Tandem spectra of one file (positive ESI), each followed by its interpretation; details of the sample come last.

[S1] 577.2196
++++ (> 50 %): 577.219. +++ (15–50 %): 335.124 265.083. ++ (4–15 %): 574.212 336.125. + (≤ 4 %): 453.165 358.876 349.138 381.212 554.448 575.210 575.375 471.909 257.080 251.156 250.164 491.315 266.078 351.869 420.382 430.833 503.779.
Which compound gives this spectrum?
Ion C34H34NaO7+, likely [M+Na]+ of C34H34O7; structure open. Likely class: Coumarins and derivatives. This scan alone may not settle the call. Estimated probability 0.92. tR 9.6 min.
Peak formulas, by exact mass: 577.219 C34H34NaO7+ (precursor); 349.138 C20H22NaO4+; 335.124 C19H20NaO4+; 265.083 C15H14NaO3+; 257.080 C15H13O4+
Candidates for C34H34O7 [M+Na]+, with the chance of each: C=CC(C)(C)c1c2c3c(c4ccc(=O)oc14)OC(C)(C=Cc1c(OC)ccc4ccc(=O)oc14)CC3CC(C)(C)O2 (11%); C=CC(C)(C)c1c2c3c(c4ccc(=O)oc14)OC(C)(C=Cc1cc4ccc(=O)oc4cc1OC)CC3CC(C)(C)O2 (in silico) (6%); none of these (83%)

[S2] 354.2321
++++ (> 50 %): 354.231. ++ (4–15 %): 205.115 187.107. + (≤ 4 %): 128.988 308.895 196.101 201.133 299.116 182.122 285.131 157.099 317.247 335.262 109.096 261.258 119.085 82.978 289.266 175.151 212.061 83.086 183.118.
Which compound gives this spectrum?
Low-mass fragments fit 83.086 C6H11+. tR 9.8 min.

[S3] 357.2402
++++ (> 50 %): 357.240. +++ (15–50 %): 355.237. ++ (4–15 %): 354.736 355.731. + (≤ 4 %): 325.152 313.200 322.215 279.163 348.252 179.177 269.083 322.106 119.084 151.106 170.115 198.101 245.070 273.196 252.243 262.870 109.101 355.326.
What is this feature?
Composition C21H34NaO3+; not identified further. Another ion of the same compound would help confirm this. tR 9.7 min.

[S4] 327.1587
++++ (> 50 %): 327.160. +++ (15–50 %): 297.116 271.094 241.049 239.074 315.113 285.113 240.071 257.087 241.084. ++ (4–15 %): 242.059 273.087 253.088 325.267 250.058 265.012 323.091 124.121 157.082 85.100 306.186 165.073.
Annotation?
Ion C20H23O4+, likely [M+H]+ of C20H22O4; structure open. tR 9.6 min.

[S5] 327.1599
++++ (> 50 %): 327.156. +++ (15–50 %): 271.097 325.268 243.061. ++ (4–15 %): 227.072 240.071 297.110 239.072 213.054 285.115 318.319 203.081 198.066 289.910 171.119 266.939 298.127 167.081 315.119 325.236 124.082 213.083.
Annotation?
Ion formula probably C20H23O4+. tR 9.7 min.

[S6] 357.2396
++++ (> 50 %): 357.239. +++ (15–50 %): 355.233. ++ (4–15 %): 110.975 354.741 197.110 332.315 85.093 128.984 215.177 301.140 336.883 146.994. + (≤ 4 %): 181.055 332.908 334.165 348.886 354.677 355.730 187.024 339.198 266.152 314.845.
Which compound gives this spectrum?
Composition C21H34NaO3+; not identified further. Another ion of the same compound would help confirm this. tR 9.7 min.

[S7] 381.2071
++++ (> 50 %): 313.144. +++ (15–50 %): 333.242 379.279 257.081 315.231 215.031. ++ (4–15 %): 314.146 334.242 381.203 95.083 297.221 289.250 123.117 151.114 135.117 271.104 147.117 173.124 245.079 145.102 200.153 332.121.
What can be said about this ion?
Ion formula probably C24H29O4+. This scan alone may not settle the call. tR 9.5 min.

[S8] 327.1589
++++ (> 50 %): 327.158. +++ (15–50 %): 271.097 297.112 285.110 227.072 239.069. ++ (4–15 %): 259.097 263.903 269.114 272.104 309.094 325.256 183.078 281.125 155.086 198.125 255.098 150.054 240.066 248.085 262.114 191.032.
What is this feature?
Composition C20H23O4+; not identified further. tR 9.6 min.

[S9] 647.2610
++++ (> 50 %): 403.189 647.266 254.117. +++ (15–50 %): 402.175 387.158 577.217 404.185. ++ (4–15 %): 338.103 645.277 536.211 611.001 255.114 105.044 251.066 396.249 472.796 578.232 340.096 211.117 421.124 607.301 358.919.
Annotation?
Ion C38H40NaO8+, likely [M+Na]+ of C38H40O8; structure open. Likely class: Coumarins and derivatives. This scan alone may not settle the call. Estimated probability 0.91. tR 9.6 min.
Peak formulas, by exact mass: 647.266 C38H40NaO8+ (precursor); 251.066 C14H12NaO3+; 211.117 C8H19O6+
Candidates for C38H40O8 [M+Na]+, with the chance of each: C=CC(C)(C)c1cc2c(OC3c4c(ccc5ccc(=O)oc45)OC(C)(C)C3O)c3c(c(C(C)(C)C=C)c2oc1=O)OC(C)(C)C=C3 (27%); none of these (73%)

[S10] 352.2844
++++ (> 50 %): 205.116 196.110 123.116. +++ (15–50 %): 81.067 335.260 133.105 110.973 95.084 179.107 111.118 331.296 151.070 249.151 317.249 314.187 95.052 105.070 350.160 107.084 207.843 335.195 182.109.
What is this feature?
Composition C21H38NO3+; not identified further. Much of the strong signal is not assigned to this ion. tR 9.7 min.

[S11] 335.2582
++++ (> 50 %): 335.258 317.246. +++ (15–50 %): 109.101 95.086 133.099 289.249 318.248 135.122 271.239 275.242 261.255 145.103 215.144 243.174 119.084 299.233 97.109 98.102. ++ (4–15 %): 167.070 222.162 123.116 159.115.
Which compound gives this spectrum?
Composition C21H35O3+; not identified further. tR 9.7 min.

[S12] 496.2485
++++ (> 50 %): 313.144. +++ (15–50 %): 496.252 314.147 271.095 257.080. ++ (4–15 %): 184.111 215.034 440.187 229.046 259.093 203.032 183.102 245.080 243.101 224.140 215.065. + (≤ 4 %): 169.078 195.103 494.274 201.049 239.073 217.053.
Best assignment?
Ion formula probably C32H34NO4+. Estimated probability 0.77. tR 9.6 min.
Peak formulas, by exact mass: 496.252 C32H34NO4+ (precursor); 440.187 C28H26NO4+ (C4H8 lost); 313.144 C19H21O4+; 271.095 C16H15O4+; 257.080 C15H13O4+; 245.080 C14H13O4+; 243.101 C15H15O3+; 215.034 C12H7O4+; 203.032 C11H7O4+; 184.111 C13H14N+; 183.102 C10H15O3+

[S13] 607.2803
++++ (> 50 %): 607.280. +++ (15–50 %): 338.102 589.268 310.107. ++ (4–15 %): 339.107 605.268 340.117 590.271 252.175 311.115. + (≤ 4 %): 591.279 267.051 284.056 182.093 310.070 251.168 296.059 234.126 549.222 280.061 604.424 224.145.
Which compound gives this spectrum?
Ion formula probably C37H39N2O6+. Estimated probability 0.74. tR 9.5 min.
Peak formulas, by exact mass: 607.280 C37H39N2O6+ (precursor); 589.268 C37H37N2O5+ (H2O lost); 549.222 C35H33O6+ (C2H6N2 lost); 340.117 C19H18NO5+; 338.102 C19H16NO5+; 310.107 C18H16NO4+; 310.070 C17H12NO5+; 284.056 C15H10NO5+; 280.061 C16H10NO4+; 252.175 C18H22N+; 234.126 C17H16N+

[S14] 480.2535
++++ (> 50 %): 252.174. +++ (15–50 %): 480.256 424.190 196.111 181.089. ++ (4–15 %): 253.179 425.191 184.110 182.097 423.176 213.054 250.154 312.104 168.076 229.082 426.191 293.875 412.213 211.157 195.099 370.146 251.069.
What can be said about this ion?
Mass differences fit C4H8 to 424.190. Candidate ion formulas, none certain: C24H38N3O5S+ (84% of fragment height). tR 9.6 min.

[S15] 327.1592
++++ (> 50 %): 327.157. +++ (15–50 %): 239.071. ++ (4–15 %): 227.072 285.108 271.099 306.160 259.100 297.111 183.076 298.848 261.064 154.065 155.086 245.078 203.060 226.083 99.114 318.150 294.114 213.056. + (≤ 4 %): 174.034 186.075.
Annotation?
Composition C20H23O4+; not identified further. tR 9.7 min.

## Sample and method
Species: Citrus sinensis
Mass spectrometer: maXis 4G
Preparation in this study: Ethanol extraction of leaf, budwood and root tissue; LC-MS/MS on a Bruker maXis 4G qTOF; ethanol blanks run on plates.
Strain: Hamlin scion
Genotype: rootstock Swingle
Extract: ethanol
Disease rating: 1.5
Health: Survivor
Setting: orchard grove
Material: Roots
Dataset: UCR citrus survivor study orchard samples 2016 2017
